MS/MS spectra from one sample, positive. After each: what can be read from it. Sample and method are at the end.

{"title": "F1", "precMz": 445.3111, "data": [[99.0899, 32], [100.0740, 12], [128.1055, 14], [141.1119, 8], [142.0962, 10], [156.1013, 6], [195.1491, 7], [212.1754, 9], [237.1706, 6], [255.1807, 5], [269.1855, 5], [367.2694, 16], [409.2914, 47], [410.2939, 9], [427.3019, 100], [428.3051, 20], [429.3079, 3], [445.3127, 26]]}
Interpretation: Ion formula probably C20H41N6O5+. This ion alone may not settle the call. Elutes at 4.6 min.
Peak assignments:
  99.0899 C5H11N2+
  100.0740 C5H10NO+
  128.1055 C7H14NO+
  141.1119 C6H13N4+
  142.0962 C6H12N3O+
  156.1013 C8H14NO2+
  195.1491 C11H19N2O+
  237.1706 C12H21N4O+
  367.2694 C19H35N4O3+
  409.2914 C20H37N6O3+
  427.3019 C20H39N6O4+
  445.3127 C20H41N6O5+ precursor

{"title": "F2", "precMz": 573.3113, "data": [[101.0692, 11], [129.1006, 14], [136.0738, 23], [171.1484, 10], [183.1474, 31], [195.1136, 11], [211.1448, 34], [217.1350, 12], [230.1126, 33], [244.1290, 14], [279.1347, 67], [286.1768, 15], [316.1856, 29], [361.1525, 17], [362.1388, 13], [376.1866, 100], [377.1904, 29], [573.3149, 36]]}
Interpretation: Ion formula probably C27H41N8O6+. This scan alone may not settle the call. Elutes at 4.2 min.
Peak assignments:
  101.0692 C4H9N2O+
  129.1006 C6H13N2O+
  136.0738 C8H10NO+
  171.1484 C9H19N2O+
  183.1474 C10H19N2O+
  195.1136 C15H15+
  211.1448 C16H19+
  361.1525 C11H21N8O6+
  362.1388 C16H20N5O5+
  573.3149 C27H41N8O6+ precursor

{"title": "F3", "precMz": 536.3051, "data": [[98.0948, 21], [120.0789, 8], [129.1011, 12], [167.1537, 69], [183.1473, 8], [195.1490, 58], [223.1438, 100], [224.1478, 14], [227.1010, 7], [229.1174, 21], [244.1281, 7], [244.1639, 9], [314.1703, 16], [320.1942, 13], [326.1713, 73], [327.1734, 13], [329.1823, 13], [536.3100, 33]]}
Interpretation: Ion formula probably C26H42N5O7+. This spectrum alone may not be enough to confirm it. Elutes at 4.3 min.
Peak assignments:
  98.0948 C6H12N+
  120.0789 C8H10N+
  129.1011 C6H13N2O+
  167.1537 C10H19N2+
  183.1473 C10H19N2O+
  195.1490 C11H19N2O+
  227.1010 C10H15N2O4+
  229.1174 C10H17N2O4+
  244.1639 C11H22N3O3+
  320.1942 C17H26N3O3+

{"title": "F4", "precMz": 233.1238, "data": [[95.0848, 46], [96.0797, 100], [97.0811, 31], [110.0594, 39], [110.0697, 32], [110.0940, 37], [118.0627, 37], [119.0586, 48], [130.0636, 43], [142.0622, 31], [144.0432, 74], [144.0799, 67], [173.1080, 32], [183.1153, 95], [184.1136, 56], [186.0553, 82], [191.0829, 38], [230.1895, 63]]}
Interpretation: Tentatively Cyclo(proline-leucine), CC(C)CC1NC(=O)C2CCCN2C1=O or a related isomer (C11H18N2O2, [M+Na]+). This ion alone may not settle the call. Elutes at 4.2 min.
Peak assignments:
  95.0848 C7H11+
  96.0797 C6H10N+
  110.0594 C6H8NO+
  130.0636 C9H8N+
  142.0622 C8H9NNa+
  144.0799 C10H10N+

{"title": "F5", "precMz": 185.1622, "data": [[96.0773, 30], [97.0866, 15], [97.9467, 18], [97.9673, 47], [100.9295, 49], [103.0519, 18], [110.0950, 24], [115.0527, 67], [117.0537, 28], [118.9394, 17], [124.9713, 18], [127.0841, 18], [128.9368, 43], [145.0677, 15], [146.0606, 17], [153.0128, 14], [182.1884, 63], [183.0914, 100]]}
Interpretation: Ion formula probably C10H21N2O+. This scan alone may not settle the call. Some main peaks are unassigned, so the spectrum may be mixed. Elutes at 4.5 min.

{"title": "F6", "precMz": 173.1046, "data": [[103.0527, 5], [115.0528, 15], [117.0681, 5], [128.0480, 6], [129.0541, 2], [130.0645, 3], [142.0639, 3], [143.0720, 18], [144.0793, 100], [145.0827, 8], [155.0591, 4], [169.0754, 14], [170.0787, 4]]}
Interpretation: Ion formula probably C11H13N2+. This scan alone may not settle the call. Elutes at 3.8 min.
Peak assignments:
  103.0527 C8H7+
  115.0528 C9H7+
  117.0681 C9H9+
  128.0480 C9H6N+
  144.0793 C10H10N+

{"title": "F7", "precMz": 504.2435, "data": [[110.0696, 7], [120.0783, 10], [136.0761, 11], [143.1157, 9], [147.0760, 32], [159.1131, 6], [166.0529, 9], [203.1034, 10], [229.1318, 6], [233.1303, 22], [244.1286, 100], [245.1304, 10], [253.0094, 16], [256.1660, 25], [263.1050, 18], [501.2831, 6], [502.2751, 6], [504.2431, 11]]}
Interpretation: Likely formula C24H33N5O7 ([M+H]+, ion C24H34N5O7+). This scan alone may not settle the call. Elutes at 3.8 min.
Candidates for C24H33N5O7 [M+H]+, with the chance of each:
  0.19 NC(=O)CCC(NC(=O)C1CCCN1C(=O)C(Cc1ccc(O)cc1)NC(=O)C1CCCN1)C(=O)O (in silico)
  0.81 none of these
Peak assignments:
  110.0696 C5H8N3+
  120.0783 C8H10N+
  136.0761 C8H10NO+
  143.1157 C7H15N2O+
  147.0760 C5H11N2O3+
  159.1131 C7H15N2O2+
  229.1318 C14H17N2O+
  233.1303 C18H17+
  263.1050 C18H15O2+
  504.2431 C24H34N5O7+ precursor

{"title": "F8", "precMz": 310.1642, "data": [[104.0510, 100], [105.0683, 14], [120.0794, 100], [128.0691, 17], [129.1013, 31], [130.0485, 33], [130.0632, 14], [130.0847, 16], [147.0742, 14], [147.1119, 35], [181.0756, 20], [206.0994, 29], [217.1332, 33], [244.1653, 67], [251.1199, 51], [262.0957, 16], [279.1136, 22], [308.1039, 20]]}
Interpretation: No confident match or formula. Elutes at 4.0 min.

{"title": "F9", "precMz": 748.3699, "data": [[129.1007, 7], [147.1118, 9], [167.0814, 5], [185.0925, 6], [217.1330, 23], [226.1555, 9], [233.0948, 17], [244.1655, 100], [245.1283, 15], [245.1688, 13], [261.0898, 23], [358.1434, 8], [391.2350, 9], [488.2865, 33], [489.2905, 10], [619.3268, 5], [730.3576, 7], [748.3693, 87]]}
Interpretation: Likely CSCCC(NC(=O)C(N)CCC(=O)O)C(=O)N1CCCC1C(=O)NC(Cc1ccccc1)C(=O)N1CCCC1C(=O)NC(CCCCN)C(=O)O or a close isomer (C35H53N7O9S, [M+H]+). Elutes at 4.3 min.
Candidates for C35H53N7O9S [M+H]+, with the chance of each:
  0.75 CSCCC(NC(=O)C(N)CCC(=O)O)C(=O)N1CCCC1C(=O)NC(Cc1ccccc1)C(=O)N1CCCC1C(=O)NC(CCCCN)C(=O)O
  0.25 none of these
Peak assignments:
  129.1007 C6H13N2O+
  147.1118 C6H15N2O2+
  730.3576 C35H52N7O8S+
  748.3693 C35H54N7O9S+ precursor

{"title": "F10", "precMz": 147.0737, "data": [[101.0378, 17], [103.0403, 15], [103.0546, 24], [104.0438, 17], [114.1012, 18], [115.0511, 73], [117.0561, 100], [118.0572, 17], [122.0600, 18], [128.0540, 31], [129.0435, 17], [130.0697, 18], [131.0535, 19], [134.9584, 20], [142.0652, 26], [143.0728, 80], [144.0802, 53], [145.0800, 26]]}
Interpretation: Unknown. Elutes at 4.5 min.

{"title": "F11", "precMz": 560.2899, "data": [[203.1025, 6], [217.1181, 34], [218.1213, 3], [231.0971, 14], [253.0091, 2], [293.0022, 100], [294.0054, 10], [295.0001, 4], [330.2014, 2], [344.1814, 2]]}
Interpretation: Composition C24H42N5O10+; not identified further. Class: Polypeptides. This scan alone may not settle the call. Elutes at 3.8 min.

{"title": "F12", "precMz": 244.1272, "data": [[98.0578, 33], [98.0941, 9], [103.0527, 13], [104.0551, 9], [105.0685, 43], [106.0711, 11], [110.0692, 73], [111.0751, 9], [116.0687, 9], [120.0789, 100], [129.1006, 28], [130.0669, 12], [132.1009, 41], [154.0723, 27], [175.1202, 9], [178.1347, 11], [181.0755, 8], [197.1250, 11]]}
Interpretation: Low-mass fragments fit 116.0687 C5H10NO2+, 98.0941 C6H12N+. Candidate ion formulas, none certain: C10H18N3O4+ (82% of fragment height). Elutes at 3.9 min.

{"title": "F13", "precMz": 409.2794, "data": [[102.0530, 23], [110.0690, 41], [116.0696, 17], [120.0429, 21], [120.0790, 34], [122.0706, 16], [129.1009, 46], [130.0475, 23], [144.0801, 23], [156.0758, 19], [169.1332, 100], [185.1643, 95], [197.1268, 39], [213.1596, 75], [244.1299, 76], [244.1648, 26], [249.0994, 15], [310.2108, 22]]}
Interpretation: Low-mass fragments fit 116.0696 C5H10NO2+, 102.0530 C4H8NO2+. Candidate ion formulas, none certain: C21H37N4O4+ (89% of fragment height). Elutes at 4.5 min.

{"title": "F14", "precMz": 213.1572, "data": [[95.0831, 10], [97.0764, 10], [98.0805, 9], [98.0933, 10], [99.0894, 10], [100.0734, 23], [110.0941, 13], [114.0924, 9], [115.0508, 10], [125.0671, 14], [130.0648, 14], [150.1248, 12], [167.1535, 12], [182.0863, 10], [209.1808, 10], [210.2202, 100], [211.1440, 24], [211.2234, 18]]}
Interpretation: Ion formula probably C11H21N2O2+. This scan alone may not settle the call. Some main peaks are unassigned, so the spectrum may be mixed. Elutes at 4.5 min.

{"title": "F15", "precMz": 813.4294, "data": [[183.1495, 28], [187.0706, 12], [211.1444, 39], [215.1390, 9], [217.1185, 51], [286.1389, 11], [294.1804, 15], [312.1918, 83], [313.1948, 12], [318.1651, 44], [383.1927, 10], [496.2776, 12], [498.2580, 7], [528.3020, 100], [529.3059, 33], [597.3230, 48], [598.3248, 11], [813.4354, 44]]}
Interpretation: Likely formula C36H60N8O13 ([M+H]+, ion C36H61N8O13+). Elutes at 4.3 min.
Peak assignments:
  183.1495 C10H19N2O+
  813.4354 C36H61N8O13+ precursor

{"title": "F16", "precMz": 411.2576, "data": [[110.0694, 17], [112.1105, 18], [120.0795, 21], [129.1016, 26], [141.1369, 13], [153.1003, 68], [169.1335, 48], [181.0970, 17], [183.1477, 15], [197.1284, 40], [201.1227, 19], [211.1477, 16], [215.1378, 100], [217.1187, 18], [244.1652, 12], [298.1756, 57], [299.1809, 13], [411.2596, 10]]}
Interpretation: Ion formula probably C20H35N4O5+. Elutes at 4.3 min.
Peak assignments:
  110.0694 C5H8N3+
  112.1105 C7H14N+
  120.0795 C8H10N+
  129.1016 C6H13N2O+
  141.1369 C8H17N2+
  153.1003 C8H13N2O+
  169.1335 C9H17N2O+
  181.0970 C9H13N2O2+
  183.1477 C10H19N2O+
  201.1227 C9H17N2O3+
  211.1477 C16H19+
  215.1378 C10H19N2O3+
  411.2596 C20H35N4O5+ precursor

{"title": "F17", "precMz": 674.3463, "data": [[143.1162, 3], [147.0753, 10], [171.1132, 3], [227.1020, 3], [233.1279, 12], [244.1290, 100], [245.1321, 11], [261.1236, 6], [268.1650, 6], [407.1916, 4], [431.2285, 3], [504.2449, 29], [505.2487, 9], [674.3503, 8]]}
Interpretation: Tentatively CC(N)C(=O)NC(C(=O)N1CCCC1C(=O)NC(Cc1ccc(O)cc1)C(=O)N1CCCC1C(=O)NC(CCC(N)=O)C(=O)O)C(C)C or a related isomer (C32H47N7O9, [M+H]+). Elutes at 3.8 min.
Candidates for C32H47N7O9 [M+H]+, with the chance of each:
  0.51 CC(N)C(=O)NC(C(=O)N1CCCC1C(=O)NC(Cc1ccc(O)cc1)C(=O)N1CCCC1C(=O)NC(CCC(N)=O)C(=O)O)C(C)C
  0.49 none of these
Peak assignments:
  147.0753 C5H11N2O3+
  674.3503 C32H48N7O9+ precursor

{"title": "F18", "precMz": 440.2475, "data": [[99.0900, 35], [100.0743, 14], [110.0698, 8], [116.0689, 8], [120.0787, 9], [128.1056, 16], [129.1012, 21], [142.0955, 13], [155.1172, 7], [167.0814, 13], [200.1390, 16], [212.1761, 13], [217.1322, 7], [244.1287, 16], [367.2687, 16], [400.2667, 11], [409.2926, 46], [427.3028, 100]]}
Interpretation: Composition C20H34N5O6+; not identified further. This scan alone may not settle the call. Some main peaks are unassigned, so the spectrum may be mixed. Elutes at 4.5 min.

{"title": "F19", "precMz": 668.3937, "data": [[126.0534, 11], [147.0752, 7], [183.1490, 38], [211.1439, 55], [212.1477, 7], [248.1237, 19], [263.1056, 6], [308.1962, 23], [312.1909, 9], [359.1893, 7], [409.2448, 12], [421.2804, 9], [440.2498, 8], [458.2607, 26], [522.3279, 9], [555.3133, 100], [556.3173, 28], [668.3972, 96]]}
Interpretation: Tentatively CCC(C)C(N)C(=O)N1CCCC1C(=O)N1CCCC1C(=O)NC(CC(C)C)C(=O)NC(C(=O)NC(CCC(N)=O)C(=O)O)C(C)O or a related isomer (C31H53N7O9, [M+H]+). Class: Polypeptides. Elutes at 4.6 min.
Candidates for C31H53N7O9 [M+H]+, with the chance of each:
  0.37 CCC(C)C(N)C(=O)N1CCCC1C(=O)N1CCCC1C(=O)NC(CC(C)C)C(=O)NC(C(=O)NC(CCC(N)=O)C(=O)O)C(C)O
  0.03 CCC(C)C(N)C(=O)N1CCCC1C(=O)N1CCCC1C(=O)NC(C(=O)NC(C(=O)NC(CCC(N)=O)C(=O)O)C(C)O)C(C)CC (in silico)
  0.60 none of these
Peak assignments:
  126.0534 C6H8NO2+
  147.0752 C5H11N2O3+
  183.1490 C10H19N2O+
  409.2448 C20H33N4O5+
  440.2498 C20H34N5O6+
  668.3972 C31H54N7O9+ precursor

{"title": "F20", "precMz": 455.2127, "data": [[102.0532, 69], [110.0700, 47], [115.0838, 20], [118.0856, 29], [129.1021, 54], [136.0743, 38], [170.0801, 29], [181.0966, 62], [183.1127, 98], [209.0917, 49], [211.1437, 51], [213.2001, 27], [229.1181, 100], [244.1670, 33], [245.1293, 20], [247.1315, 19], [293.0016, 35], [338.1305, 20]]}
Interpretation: Likely formula C20H32N4O9 ([M+H-H2O]+, ion C20H31N4O8+). This scan alone may not settle the call. Elutes at 4.0 min.
Candidates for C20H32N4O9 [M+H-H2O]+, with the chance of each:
  0.13 CC(C)C(NC(=O)C(CCC(=O)O)NC(=O)C1CCCN1C(=O)C(N)CCC(=O)O)C(=O)O (in silico)
  0.87 none of these
Peak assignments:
  102.0532 C4H8NO2+
  110.0700 C5H8N3+
  115.0838 C5H11N2O+
  118.0856 C5H12NO2+
  129.1021 C6H13N2O+
  136.0743 C8H10NO+
  170.0801 C8H12NO3+
  181.0966 C9H13N2O2+
  183.1127 C9H15N2O2+
  209.0917 C10H13N2O3+
  244.1670 C16H22NO+
  247.1315 C15H19O3+
  338.1305 C15H20N3O6+

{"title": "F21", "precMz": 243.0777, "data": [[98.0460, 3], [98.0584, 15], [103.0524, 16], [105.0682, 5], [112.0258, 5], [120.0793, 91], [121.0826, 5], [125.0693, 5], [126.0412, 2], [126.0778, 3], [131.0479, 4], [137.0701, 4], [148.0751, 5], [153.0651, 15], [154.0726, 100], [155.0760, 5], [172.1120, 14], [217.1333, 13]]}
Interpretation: Candidate ion formulas, none certain: C10H15N2O3S+ (81% of fragment height). Elutes at 4.4 min.

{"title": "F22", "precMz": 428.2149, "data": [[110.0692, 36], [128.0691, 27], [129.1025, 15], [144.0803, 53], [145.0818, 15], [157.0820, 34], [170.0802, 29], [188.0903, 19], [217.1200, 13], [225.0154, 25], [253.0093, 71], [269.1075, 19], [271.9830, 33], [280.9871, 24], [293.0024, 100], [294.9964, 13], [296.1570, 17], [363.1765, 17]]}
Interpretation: Low-mass fragments fit 129.1025 C6H13N2O+. Elutes at 3.7 min.

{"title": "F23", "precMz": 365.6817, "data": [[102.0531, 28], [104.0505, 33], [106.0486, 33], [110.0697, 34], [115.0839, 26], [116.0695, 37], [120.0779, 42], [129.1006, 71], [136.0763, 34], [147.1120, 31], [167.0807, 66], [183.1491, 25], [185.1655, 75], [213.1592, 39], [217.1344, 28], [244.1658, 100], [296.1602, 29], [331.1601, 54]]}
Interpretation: Low-mass fragments fit 116.0695 C5H10NO2+, 115.0839 C5H11N2O+, 106.0486 C3H8NO3+, 102.0531 C4H8NO2+. Elutes at 4.3 min.

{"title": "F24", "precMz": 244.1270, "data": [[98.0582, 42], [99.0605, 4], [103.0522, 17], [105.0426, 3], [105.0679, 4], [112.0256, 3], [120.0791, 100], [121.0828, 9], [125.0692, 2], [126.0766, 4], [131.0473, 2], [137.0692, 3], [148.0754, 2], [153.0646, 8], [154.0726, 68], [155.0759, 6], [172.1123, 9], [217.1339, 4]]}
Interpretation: Candidate ion formulas, none certain: C10H18N3O4+ (85% of fragment height). Elutes at 4.5 min.

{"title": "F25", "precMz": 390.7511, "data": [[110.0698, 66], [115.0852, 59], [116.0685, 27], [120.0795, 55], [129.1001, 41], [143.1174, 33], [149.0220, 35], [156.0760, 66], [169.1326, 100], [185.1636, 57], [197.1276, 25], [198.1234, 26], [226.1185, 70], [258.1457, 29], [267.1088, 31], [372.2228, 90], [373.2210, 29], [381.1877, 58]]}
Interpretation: Low-mass fragments fit 116.0685 C5H10NO2+, 115.0852 C5H11N2O+. Elutes at 4.0 min.

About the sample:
Sample origin: Xenorhabdus
MS platform: impact
Preparation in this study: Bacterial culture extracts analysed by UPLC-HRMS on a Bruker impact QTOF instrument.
Study: Xenorhabdus Photorhabdus GoetheUni
Repository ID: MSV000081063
